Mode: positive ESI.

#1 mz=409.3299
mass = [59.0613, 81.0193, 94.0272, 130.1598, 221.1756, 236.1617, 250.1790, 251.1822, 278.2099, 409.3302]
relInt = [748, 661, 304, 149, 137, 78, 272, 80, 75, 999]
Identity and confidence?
Low-mass fragments fit 130.1598 C8H20N+, 59.0613 C2H7N2+. No confident formula. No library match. Elutes at 2.9 min.

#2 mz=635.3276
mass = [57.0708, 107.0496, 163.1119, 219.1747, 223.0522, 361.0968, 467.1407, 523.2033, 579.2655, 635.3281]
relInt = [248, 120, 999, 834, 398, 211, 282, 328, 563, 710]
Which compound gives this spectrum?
Losses from the precursor: C4H8 to 579.2655. Low-mass fragments fit 107.0496 C7H7O+, 57.0708 C4H9+. No confident formula. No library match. Elutes at 3.1 min.

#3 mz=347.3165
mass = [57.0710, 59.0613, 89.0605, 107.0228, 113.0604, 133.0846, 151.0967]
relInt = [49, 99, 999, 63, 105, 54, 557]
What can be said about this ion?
Likely 2-[2-(2-tetradecoxyethoxy)ethoxy]ethanol, CCCCCCCCCCCCCCOCCOCCOCCO or a close isomer (C20H42O4, [M+H]+). Class: Organooxygen compounds. Estimated probability 0.73. Elutes at 2.5 min.
Peak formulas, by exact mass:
- 151.0967 = C6H15O4+
- 113.0604 = C6H9O2+
- 57.0710 = C4H9+
Ranked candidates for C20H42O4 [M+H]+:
- 2-[2-(2-tetradecoxyethoxy)ethoxy]ethanol, CCCCCCCCCCCCCCOCCOCCOCCO 0.73
- other 0.27

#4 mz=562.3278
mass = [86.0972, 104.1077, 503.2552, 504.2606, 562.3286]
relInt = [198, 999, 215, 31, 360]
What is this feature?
Tentatively the lipid LPC 18:0 (C26H54NO7P, [M+K]+). Estimated probability 0.56. Elutes at 2.4 min.
Peak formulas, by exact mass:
- 562.3286 = C26H54KNO7P+ (precursor)
- 503.2552 = C23H45KO7P+ (loss of C3H9N)
- 104.1077 = C5H14NO+
- 86.0972 = C5H12N+

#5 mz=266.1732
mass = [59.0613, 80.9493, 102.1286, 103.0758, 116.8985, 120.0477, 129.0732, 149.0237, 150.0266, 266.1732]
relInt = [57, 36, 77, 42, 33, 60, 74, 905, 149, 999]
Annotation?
The ion is C13H25NNaO3+. This ion alone may not settle the call. Much of the strong signal is not assigned to this ion. Elutes at 2.9 min.

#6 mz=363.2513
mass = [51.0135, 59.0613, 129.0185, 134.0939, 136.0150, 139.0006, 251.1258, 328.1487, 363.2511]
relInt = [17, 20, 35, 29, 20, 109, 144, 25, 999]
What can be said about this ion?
Tentatively Bis(2-ethylhexyl), CCCCC(CC)COC(=O)C=CC(=O)OCC(CC)CCCC (C20H36O4, [M+Na]+). Estimated probability 0.56. Elutes at 3.1 min.
Peak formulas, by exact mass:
- 363.2511 = C20H36NaO4+ (precursor)
- 251.1258 = C12H20NaO4+
- 139.0006 = C4H4NaO4+
- 129.0185 = C5H5O4+
Ranked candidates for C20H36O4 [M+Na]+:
- Bis(2-ethylhexyl), CCCCC(CC)COC(=O)C=CC(=O)OCC(CC)CCCC 0.56
- 2-Butenedioic acid (2Z)-, dioctyl ester, CCCCCCCCOC(=O)C=CC(=O)OCCCCCCCC 0.08
- bis(6-methylheptyl) (Z)-but-2-enedioate, CC(C)CCCCCOC(=O)C=CC(=O)OCCCCCC(C)C 0.06
- dioctan-3-yl (Z)-but-2-enedioate, CCCCCC(CC)OC(=O)C=CC(=O)OC(CC)CCCCC 0.03
- other 0.27

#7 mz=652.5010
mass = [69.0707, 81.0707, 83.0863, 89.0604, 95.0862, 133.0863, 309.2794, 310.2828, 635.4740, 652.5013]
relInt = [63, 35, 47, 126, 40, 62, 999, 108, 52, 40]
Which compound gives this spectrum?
Tentatively CCCCCCCCC=CCCCCCCCC(=O)OCCOCCOCCOCCOCCOCCOCCOCCO or a related isomer (C34H66O10, [M+NH4]+). Class: Fatty Acyls. Estimated probability 0.59. Elutes at 2.7 min.
Peak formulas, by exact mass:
- 652.5013 = C34H70NO10+ (precursor)
- 635.4740 = C34H67O10+ (loss of NH3)
- 309.2794 = C20H37O2+
- 95.0862 = C7H11+
- 83.0863 = C6H11+
- 69.0707 = C5H9+
Ranked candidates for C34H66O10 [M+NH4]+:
- CCCCCCCCC=CCCCCCCCC(=O)OCCOCCOCCOCCOCCOCCOCCOCCO 0.59
- other 0.41

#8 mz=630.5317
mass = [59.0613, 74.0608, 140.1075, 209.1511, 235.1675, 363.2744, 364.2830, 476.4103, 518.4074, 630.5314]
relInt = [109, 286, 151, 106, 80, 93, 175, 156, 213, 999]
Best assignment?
Low-mass fragments fit 140.1075 C8H14NO+, 74.0608 C3H8NO+. Ranked ion formulas (unconfirmed): C36H72NO7+, score 0.70. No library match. Elutes at 3.0 min.

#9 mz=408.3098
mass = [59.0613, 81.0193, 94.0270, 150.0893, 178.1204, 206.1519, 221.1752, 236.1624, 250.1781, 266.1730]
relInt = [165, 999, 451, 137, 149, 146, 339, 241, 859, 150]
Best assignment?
Low-mass fragments fit 59.0613 C2H7N2+. No confident formula. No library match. Elutes at 2.9 min.

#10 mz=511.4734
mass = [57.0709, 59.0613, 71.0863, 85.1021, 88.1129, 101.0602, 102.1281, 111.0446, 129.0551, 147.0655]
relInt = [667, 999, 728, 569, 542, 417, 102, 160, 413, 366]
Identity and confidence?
The ion is C32H63O4+. Class: Fatty Acyls. Estimated probability 0.98. Elutes at 2.6 min.
Peak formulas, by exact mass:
- 147.0655 = C6H11O4+
- 129.0551 = C6H9O3+
- 111.0446 = C6H7O2+
- 101.0602 = C5H9O2+
- 85.1021 = C6H13+
- 71.0863 = C5H11+
- 57.0709 = C4H9+

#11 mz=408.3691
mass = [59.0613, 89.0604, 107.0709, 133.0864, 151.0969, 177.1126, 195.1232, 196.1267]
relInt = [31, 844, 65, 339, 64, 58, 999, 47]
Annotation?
Tentatively 2-[2-[2-(2-tetradecoxyethoxy)ethoxy]ethoxy]ethanol, CCCCCCCCCCCCCCOCCOCCOCCOCCO or a related isomer (C22H46O5, [M+NH4]+). Estimated probability 0.64. Elutes at 2.4 min.
Peak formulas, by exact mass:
- 195.1232 = C8H19O5+
- 151.0969 = C6H15O4+
- 107.0709 = C4H11O3+
Ranked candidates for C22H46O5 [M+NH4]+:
- 2-[2-[2-(2-tetradecoxyethoxy)ethoxy]ethoxy]ethanol, CCCCCCCCCCCCCCOCCOCCOCCOCCO 0.64
- other 0.36

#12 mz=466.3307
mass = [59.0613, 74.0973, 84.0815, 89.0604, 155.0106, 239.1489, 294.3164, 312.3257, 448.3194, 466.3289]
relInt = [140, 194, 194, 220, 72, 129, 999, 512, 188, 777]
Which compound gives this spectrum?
Likely formula C23H48NO6P ([M+H]+, ion C23H49NO6P+). Class: Glycerophospholipids. Estimated probability 0.77. Elutes at 2.9 min.
Peak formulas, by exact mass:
- 466.3289 = C23H49NO6P+ (precursor)
- 448.3194 = C23H47NO5P+ (loss of H2O)
- 294.3164 = C20H40N+
- 155.0106 = C3H8O5P+
- 84.0815 = C5H10N+
- 74.0973 = C4H12N+
Ranked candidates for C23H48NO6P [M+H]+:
- CCCCCCCCC=CCCCCCCCCC(CN)OP(=O)(O)OCC(O)CO 0.04
- CCCCCCCCC=CCCCCCCCCNCCOP(=O)(O)OCC(O)CO (in silico) 0.04
- other 0.92

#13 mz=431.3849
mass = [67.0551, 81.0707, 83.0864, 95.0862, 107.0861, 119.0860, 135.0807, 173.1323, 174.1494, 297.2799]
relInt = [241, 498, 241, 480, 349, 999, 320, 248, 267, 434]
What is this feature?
Ranked ion formulas (unconfirmed): C24H51N2O4+, score 0.58. If C24H51N2O4+: fragments: 297.2799 C19H37O2+, 174.1494 C9H20NO2+, 135.0807 C9H11O+, 119.0860 C9H11+, 107.0861 C8H11+, 95.0862 C7H11+, 83.0864 C6H11+, 81.0707 C6H9+, 67.0551 C5H7+. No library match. Elutes at 2.7 min.

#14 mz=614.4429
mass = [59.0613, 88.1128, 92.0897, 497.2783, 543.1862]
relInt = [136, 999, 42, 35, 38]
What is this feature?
Low-mass fragments fit 88.1128 C5H14N+, 59.0613 C2H7N2+. No confident formula. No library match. Elutes at 2.7 min.

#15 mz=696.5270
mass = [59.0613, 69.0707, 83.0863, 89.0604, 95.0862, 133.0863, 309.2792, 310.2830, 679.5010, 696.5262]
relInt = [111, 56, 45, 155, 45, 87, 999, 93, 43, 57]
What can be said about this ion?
Tentatively CCCCCCCCC=CCCCCCCCC(=O)OCCOCCOCCOCCOCCOCCOCCOCCOCCO or a related isomer (C36H70O11, [M+NH4]+). Estimated probability 0.65. Elutes at 2.7 min.
Peak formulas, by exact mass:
- 696.5262 = C36H74NO11+ (precursor)
- 679.5010 = C36H71O11+ (loss of NH3)
- 309.2792 = C20H37O2+
- 133.0863 = C6H13O3+
- 95.0862 = C7H11+
- 89.0604 = C4H9O2+
- 83.0863 = C6H11+
- 69.0707 = C5H9+
Ranked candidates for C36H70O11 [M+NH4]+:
- CCCCCCCCC=CCCCCCCCC(=O)OCCOCCOCCOCCOCCOCCOCCOCCOCCO 0.65
- other 0.35

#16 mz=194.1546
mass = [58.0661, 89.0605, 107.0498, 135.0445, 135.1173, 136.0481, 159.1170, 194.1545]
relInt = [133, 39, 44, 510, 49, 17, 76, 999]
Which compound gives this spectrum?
Likely formula C12H19NO ([M+H]+, ion C12H20NO+). Elutes at 3.2 min.

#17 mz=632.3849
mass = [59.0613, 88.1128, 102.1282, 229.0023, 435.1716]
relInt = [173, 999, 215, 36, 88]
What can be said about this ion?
Low-mass fragments fit 102.1282 C6H16N+, 88.1128 C5H14N+, 59.0613 C2H7N2+. No confident formula. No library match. Elutes at 2.5 min.

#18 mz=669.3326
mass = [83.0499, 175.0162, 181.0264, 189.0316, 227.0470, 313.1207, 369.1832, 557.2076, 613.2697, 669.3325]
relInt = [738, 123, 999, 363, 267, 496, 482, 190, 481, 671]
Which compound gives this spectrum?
Likely formula C34H54O9P2 ([M+H]+, ion C34H55O9P2+). Estimated probability 0.85. Elutes at 2.5 min.
Peak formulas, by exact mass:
- 669.3325 = C34H55O9P2+ (precursor)
- 613.2697 = C30H47O9P2+ (loss of C4H8)
- 557.2076 = C26H39O9P2+
- 369.1832 = C19H30O5P+
- 313.1207 = C15H22O5P+
- 227.0470 = C10H12O4P+
- 189.0316 = C7H10O4P+
- 181.0264 = C5H10O5P+
- 175.0162 = C6H8O4P+
- 83.0499 = C5H7O+
Ranked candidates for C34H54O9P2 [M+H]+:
- COP(=O)(OCC1(CO)COP(=O)(Oc2ccc(C(C)(C)C)cc2C(C)(C)C)OC1)Oc1ccc(C(C)(C)C)cc1C(C)(C)C (in silico) 0.19
- other 0.81

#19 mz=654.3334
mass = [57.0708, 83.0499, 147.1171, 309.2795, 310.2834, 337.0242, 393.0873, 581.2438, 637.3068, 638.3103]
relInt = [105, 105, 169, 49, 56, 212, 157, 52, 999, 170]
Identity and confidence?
Tentatively CC(C)(C)c1ccc(OP2(=O)OCC3(CO2)COP(=O)(Oc2ccc(C(C)(C)C)cc2C(C)(C)C)OC3)c(C(C)(C)C)c1 (C33H50O8P2, [M+NH4]+). Estimated probability 0.63. Elutes at 2.8 min.
Peak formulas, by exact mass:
- 637.3068 = C33H51O8P2+ (loss of NH3)
- 581.2438 = C29H43O8P2+ (loss of C4H11N)
- 393.0873 = C15H23O8P2+
- 337.0242 = C11H15O8P2+
- 309.2795 = C20H37O2+
- 147.1171 = C11H15+
- 83.0499 = C5H7O+
- 57.0708 = C4H9+
Ranked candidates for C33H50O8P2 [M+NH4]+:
- CC(C)(C)c1ccc(OP2(=O)OCC3(CO2)COP(=O)(Oc2ccc(C(C)(C)C)cc2C(C)(C)C)OC3)c(C(C)(C)C)c1 0.63
- other 0.37

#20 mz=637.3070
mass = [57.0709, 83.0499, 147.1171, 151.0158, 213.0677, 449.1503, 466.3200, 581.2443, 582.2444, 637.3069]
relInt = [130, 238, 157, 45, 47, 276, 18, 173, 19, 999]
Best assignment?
Likely formula C33H50O8P2 ([M+H]+, ion C33H51O8P2+). Estimated probability 0.73. Elutes at 2.8 min.
Peak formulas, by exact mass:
- 637.3069 = C33H51O8P2+ (precursor)
- 581.2443 = C29H43O8P2+ (loss of C4H8)
- 449.1503 = C19H31O8P2+
- 213.0677 = C10H14O3P+
- 151.0158 = C4H8O4P+
- 147.1171 = C11H15+
- 83.0499 = C5H7O+
- 57.0709 = C4H9+
Ranked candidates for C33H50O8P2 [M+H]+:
- CC(C)(C)c1ccc(OP2(=O)OCC3(CO2)COP(=O)(Oc2ccc(C(C)(C)C)cc2C(C)(C)C)OC3)c(C(C)(C)C)c1 0.43
- other 0.57

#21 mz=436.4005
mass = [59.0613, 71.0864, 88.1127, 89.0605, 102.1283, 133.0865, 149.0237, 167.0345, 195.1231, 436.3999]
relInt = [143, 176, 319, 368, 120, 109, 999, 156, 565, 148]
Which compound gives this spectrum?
Best ion formula, uncertain: C24H54NO5+. Estimated probability 0.66. Elutes at 2.5 min.
Peak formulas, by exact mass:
- 436.3999 = C24H54NO5+ (precursor)
- 195.1231 = C8H19O5+
- 71.0864 = C5H11+

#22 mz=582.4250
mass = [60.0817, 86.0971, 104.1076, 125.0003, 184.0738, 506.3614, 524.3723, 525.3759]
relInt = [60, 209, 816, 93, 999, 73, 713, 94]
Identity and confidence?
Low-mass fragments fit 104.1076 C5H14NO+, 86.0971 C5H12N+, 60.0817 C3H10N+. Commonly read as 104.1076 (choline), though other structures fit. No confident formula. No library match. Elutes at 2.4 min.

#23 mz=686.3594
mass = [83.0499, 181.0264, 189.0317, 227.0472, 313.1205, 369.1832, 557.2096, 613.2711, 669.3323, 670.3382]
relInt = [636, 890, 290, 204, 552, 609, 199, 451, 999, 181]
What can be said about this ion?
Best ion formula, uncertain: C34H58NO9P2+. Estimated probability 0.67. Elutes at 2.5 min.
Peak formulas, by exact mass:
- 669.3323 = C34H55O9P2+ (loss of NH3)
- 613.2711 = C30H47O9P2+ (loss of C4H11N)
- 557.2096 = C26H39O9P2+
- 369.1832 = C19H30O5P+
- 313.1205 = C15H22O5P+
- 227.0472 = C10H12O4P+
- 189.0317 = C7H10O4P+
- 181.0264 = C5H10O5P+
- 83.0499 = C5H7O+

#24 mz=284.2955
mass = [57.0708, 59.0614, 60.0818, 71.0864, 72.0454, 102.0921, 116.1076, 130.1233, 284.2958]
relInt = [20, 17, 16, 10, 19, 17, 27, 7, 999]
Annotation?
Tentatively N,N-dimethylhexadecanamide, CCCCCCCCCCCCCCCC(=O)N(C)C or a related isomer (C18H37NO, [M+H]+). Estimated probability 0.51. Elutes at 3.4 min.
Peak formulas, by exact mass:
- 284.2958 = C18H38NO+ (precursor)
- 130.1233 = C7H16NO+
- 116.1076 = C6H14NO+
- 102.0921 = C5H12NO+
- 72.0454 = C3H6NO+
- 71.0864 = C5H11+
- 60.0818 = C3H10N+
- 57.0708 = C4H9+
Ranked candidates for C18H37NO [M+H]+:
- N,N-dimethylhexadecanamide, CCCCCCCCCCCCCCCC(=O)N(C)C 0.30
- other 0.70

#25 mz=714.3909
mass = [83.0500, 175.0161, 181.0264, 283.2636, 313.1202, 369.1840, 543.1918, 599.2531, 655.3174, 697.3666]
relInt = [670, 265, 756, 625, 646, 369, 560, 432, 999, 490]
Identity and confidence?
Losses from the precursor: NH3 to 697.3666, C3H9N to 655.3174. Low-mass fragments fit 83.0500 C5H7O+. No confident formula. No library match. Elutes at 2.5 min.

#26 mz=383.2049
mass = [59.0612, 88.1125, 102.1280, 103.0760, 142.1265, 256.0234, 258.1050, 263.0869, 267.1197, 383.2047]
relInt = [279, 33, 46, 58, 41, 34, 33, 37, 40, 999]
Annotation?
Low-mass fragments fit 103.0760 C5H11O2+, 102.1280 C6H16N+, 88.1125 C5H14N+, 59.0612 C2H7N2+. No confident formula. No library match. Elutes at 2.8 min.

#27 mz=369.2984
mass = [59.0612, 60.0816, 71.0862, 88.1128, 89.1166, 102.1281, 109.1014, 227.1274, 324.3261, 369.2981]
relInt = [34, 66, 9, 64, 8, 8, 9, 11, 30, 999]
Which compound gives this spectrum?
The ion is C20H42NaO4+. This ion alone may not settle the call. Elutes at 2.5 min.

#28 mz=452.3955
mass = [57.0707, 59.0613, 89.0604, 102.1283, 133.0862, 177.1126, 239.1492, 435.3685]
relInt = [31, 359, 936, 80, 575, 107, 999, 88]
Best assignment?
Likely CCCCCCCCCCCCCCOCCOCCOCCOCCOCCO or a close isomer (C24H50O6, [M+NH4]+). Estimated probability 0.73. Elutes at 2.5 min.
Peak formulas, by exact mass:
- 435.3685 = C24H51O6+ (loss of NH3)
- 239.1492 = C10H23O6+
Ranked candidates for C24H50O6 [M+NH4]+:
- CCCCCCCCCCCCCCOCCOCCOCCOCCOCCO 0.73
- other 0.27

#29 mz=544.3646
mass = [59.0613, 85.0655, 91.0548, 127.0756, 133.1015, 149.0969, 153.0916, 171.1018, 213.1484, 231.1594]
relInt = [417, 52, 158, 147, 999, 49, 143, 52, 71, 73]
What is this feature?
Likely formula C32H46O6 ([M+NH4]+, ion C32H50NO6+). Estimated probability 0.75. Elutes at 2.6 min.
Peak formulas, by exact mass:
- 231.1594 = C12H23O4+
- 171.1018 = C9H15O3+
- 153.0916 = C9H13O2+
- 149.0969 = C10H13O+
- 133.1015 = C10H13+
- 127.0756 = C7H11O2+
- 91.0548 = C7H7+
- 85.0655 = C5H9O+

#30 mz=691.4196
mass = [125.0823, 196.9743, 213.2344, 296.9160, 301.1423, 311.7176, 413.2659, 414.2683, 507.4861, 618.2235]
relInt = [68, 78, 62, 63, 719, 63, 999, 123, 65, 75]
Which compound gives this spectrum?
Best ion formula, uncertain: C40H60NaO8+. A better scan would help confirm this. Elutes at 3.3 min.

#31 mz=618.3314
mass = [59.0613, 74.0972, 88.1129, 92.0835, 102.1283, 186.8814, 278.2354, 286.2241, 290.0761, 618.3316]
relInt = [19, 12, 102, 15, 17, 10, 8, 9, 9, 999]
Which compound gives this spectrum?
Low-mass fragments fit 102.1283 C6H16N+, 88.1129 C5H14N+, 74.0972 C4H12N+, 59.0613 C2H7N2+. No confident formula. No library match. Elutes at 2.4 min.

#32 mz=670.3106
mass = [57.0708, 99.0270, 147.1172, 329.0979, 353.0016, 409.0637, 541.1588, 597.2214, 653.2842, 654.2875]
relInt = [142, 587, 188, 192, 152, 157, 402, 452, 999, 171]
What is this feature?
Losses from the precursor: NH3 to 653.2842. Low-mass fragments fit 147.1172 C11H15+, 57.0708 C4H9+. No confident formula. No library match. Elutes at 2.7 min.

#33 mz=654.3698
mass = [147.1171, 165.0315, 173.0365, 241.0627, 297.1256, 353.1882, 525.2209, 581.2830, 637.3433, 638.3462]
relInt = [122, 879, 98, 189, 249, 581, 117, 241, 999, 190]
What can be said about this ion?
Low-mass fragments fit 147.1171 C11H15+. No confident formula. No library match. Elutes at 2.6 min.

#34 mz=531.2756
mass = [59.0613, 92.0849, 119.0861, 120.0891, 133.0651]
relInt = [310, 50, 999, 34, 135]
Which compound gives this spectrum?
Low-mass fragments fit 119.0861 C9H11+, 59.0613 C2H7N2+. No confident formula. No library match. Elutes at 2.8 min.

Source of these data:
Organism or sample type: Homo sapiens
Material: plasma
Extract: chloroform/methanol (2:1)
Method: positive mode (ESI+)
Dataset: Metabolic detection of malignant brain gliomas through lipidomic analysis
